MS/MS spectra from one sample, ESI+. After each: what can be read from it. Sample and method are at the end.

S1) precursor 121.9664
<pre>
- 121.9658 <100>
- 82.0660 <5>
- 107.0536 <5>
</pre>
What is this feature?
Likely inorganic or metal-containing ion. This scan alone may not settle the call. Confidence 0.51. It comes off at 596 s.

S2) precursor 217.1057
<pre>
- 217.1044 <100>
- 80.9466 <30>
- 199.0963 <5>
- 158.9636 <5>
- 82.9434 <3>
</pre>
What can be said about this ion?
Likely inorganic or metal-containing ion. This scan alone may not settle the call. Confidence 0.63. It comes off at 596 s.

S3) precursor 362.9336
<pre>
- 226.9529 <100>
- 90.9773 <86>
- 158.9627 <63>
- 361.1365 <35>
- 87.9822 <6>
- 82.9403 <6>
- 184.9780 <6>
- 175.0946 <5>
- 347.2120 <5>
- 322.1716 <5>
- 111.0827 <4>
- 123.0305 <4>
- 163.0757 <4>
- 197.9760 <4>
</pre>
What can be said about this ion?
Likely inorganic or metal-containing ion. Confidence 0.80. It comes off at 594 s.

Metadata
Instrument: impact
Study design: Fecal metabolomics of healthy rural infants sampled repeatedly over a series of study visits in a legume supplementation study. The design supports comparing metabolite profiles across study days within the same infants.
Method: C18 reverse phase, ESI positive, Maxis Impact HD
Run type: blank
Data set: Malawi Legume Study
Accession: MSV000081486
